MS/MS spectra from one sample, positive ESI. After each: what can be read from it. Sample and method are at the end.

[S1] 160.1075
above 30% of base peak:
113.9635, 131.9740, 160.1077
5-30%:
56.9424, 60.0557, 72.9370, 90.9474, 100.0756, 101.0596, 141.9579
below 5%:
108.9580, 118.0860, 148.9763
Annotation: Likely formula C6H13N3O2 ([M+H]+, ion C6H14N3O2+). Much of the strong signal is not assigned to this ion. RT 315 s.

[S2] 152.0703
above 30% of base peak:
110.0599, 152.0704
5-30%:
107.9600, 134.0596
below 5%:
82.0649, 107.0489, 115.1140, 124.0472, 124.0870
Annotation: Losses from the precursor: H2O to 134.0596, C2H2O to 110.0599. Likely Acetaminophen, CC(=O)Nc1ccc(O)cc1 (C8H9NO2, [M+H]+). Estimated probability 0.70. RT 319 s.
Candidates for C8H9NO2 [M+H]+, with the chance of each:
  Acetaminophen, CC(=O)Nc1ccc(O)cc1 70%
  none of these 30%

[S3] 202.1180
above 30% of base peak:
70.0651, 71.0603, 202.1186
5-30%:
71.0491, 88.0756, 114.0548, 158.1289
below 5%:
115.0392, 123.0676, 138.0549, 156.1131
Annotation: Tentatively 2-Oxo-5-(3,3-dimethylguanidine-1-yl)pentanoic acid, CN(C)C(N)=NCCCC(=O)C(=O)O (C8H15N3O3, [M+H]+). Estimated probability 0.60. RT 316 s.
Candidates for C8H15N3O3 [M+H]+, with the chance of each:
  2-Oxo-5-(3,3-dimethylguanidine-1-yl)pentanoic acid, CN(C)C(N)=NCCCC(=O)C(=O)O 60%
  5-(3,3'-dimethylguanidino)-2-oxopentanoate, CN=C(NC)NCCCC(=O)C(=O)O 33%
  none of these 7%

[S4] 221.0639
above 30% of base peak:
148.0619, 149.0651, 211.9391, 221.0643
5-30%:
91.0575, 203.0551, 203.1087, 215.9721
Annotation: Ion formula C7H10N4NaO3+; adduct and structure open. This ion alone may not settle the call. RT 315 s.

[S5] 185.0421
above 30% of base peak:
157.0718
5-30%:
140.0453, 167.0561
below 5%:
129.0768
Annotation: Low-mass fragments fit 140.0453 C5H6N3O2+. No formula scored well. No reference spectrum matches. RT 320 s.

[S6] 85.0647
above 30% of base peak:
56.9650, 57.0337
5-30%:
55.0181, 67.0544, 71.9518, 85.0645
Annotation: Losses from the precursor: C2H4 to 57.0337. Likely formula C5H8O ([M+H]+, ion C5H9O+). RT 319 s.

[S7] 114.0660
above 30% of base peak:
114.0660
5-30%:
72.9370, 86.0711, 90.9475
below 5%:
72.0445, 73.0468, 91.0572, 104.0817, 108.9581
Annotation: Losses from the precursor: CO to 86.0711. Ion formula C4H8N3O+; adduct and structure open. May be an in-source fragment. RT 317 s.

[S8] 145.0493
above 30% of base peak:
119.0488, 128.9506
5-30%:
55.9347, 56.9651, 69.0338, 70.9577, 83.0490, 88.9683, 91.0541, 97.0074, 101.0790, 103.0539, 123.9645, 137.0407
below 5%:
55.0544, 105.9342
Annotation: Best ion formula, uncertain: C6H9O4+. Much of the strong signal is not assigned to this ion. RT 322 s.

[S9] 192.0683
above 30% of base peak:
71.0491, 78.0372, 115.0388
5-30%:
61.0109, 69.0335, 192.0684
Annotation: Ion formula C7H14NO3S+; adduct and structure open. A better scan would help confirm this. Estimated probability 0.94. RT 320 s.

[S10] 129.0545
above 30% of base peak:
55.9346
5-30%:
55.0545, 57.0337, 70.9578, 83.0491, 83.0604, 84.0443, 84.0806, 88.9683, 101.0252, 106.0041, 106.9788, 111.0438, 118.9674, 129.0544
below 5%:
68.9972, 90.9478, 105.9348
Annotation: Losses from the precursor: H2O to 111.0438, CH2O2 to 83.0491. Best ion formula, uncertain: C6H9O3+. RT 314 s.

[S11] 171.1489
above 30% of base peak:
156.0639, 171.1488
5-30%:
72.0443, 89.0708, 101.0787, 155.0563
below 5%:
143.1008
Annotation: Ion formula C9H19N2O+; adduct and structure open. RT 311 s.

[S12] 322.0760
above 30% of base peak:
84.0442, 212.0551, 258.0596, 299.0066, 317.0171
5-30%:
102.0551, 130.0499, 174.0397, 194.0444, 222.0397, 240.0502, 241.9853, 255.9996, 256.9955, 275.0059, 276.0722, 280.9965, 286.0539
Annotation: Losses from the precursor: CH2O2 + H2O to 258.0596. Best ion formula, uncertain: C11H16NO10+. This ion alone may not settle the call. Much of the strong signal is not assigned to this ion. RT 314 s.

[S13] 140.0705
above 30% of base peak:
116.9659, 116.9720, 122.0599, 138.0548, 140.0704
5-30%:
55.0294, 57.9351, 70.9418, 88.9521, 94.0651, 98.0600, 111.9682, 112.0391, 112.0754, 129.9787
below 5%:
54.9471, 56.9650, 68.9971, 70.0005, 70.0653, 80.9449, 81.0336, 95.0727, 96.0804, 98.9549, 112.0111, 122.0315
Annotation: Losses from the precursor: H2O to 122.0599, CO to 112.0754, C2H4 to 112.0391, CH2O2 to 94.0651. Ion formula C7H10NO2+; adduct and structure open. RT 318 s.

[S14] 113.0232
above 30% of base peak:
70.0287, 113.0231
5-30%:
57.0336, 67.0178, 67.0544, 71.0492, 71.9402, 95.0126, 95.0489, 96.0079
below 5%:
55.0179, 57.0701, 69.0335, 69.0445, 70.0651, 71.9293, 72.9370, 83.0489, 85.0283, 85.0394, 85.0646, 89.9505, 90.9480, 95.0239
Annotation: Losses from the precursor: H2O to 95.0126, CO2 to 69.0335, CH2O2 to 67.0178. Ion formula C5H5O3+; adduct and structure open. A better scan would help confirm this. RT 312 s.

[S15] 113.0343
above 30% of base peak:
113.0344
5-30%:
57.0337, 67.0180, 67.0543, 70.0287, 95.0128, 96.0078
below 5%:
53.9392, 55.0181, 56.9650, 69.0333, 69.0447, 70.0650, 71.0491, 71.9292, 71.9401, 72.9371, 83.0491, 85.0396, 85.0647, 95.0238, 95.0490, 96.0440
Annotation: Losses from the precursor: NH3 to 96.0078, HNCO to 70.0287, CO2 to 69.0447. Likely Uracil, O=c1cc[nH]c(=O)[nH]1 (C4H4N2O2, [M+H]+). Estimated probability 0.77. RT 316 s.
Candidates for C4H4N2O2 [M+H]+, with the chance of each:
  Uracil, O=c1cc[nH]c(=O)[nH]1 77%
  none of these 23%

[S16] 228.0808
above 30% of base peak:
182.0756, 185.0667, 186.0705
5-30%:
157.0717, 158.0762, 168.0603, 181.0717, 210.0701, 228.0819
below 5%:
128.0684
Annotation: Losses from the precursor: C2H2O to 186.0705, CH2O2 to 182.0756. Ion formula C8H11N4O4+; adduct and structure open. The selected precursor is its M+1 isotope peak. RT 321 s.

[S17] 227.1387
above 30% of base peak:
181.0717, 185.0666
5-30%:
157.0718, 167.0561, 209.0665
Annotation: Best ion formula, uncertain: C11H19N2O3+. Much of the strong signal is not assigned to this ion. RT 315 s.

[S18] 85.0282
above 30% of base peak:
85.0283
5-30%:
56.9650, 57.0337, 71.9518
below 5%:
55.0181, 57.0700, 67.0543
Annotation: Losses from the precursor: CO to 57.0337, CH2O to 55.0181. Likely formula C4H4O2 ([M+H]+, ion C4H5O2+). RT 316 s.

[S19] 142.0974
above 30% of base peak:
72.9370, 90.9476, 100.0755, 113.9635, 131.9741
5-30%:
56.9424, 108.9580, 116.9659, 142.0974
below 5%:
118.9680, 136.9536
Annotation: Ion formula C6H12N3O+; adduct and structure open. May be an in-source fragment. Much of the strong signal is not assigned to this ion. RT 315 s.

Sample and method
Source: Homo sapiens
Run details: method: LC-MS/MS positive, data-dependent MS2 setting IE2; treatment: nonsmokers; material: urine
Dataset: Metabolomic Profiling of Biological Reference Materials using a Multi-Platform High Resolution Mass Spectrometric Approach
